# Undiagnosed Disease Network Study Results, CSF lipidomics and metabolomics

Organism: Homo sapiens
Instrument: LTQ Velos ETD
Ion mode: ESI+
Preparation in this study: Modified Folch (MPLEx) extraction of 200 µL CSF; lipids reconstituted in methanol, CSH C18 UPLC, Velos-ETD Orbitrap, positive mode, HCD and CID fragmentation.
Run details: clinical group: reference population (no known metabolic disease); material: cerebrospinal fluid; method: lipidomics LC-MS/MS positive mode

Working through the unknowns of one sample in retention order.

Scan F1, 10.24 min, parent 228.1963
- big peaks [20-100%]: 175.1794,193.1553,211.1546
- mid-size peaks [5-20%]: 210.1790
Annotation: Ion formula C13H26NO2+; adduct and structure open. A better scan would help confirm this.

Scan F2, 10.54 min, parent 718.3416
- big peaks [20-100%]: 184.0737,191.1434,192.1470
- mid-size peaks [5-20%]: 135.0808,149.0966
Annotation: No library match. Formula candidates: C35H53NNaO13+ 0.20.

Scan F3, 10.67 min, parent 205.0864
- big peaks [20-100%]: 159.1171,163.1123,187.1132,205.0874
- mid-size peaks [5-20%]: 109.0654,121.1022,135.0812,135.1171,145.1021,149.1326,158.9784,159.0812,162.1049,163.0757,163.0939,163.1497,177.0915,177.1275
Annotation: Tentative composition C12H13O3+. A better scan would help confirm this.

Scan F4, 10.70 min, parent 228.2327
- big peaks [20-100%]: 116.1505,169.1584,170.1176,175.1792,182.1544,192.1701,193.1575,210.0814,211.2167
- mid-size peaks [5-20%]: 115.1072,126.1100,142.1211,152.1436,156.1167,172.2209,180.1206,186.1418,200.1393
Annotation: Tentative composition C14H30NO+. A better scan would help confirm this.

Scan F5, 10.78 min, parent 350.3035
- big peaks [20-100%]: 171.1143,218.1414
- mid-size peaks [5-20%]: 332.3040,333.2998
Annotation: Tentative composition C20H41NNaO2+. This ion alone may not settle the call.

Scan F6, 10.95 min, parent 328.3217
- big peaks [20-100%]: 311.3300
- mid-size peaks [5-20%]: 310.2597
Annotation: Tentative composition C20H42NO2+. Some main peaks are unassigned, so the spectrum may be mixed.

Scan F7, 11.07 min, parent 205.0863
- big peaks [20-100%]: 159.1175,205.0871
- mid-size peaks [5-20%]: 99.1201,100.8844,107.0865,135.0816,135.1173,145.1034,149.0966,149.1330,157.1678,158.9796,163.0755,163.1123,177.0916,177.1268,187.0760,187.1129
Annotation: Tentative composition C12H13O3+. A better scan would help confirm this.

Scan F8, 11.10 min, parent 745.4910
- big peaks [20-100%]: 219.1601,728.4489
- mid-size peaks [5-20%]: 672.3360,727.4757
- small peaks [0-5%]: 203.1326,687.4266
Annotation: C44H65N4O6+; most likely C44H61N3O6 as [M+NH4]+. No structure assigned. This ion alone may not settle the call.
Fragment ions: 727.4757: C44H63N4O5+ (H2O lost)
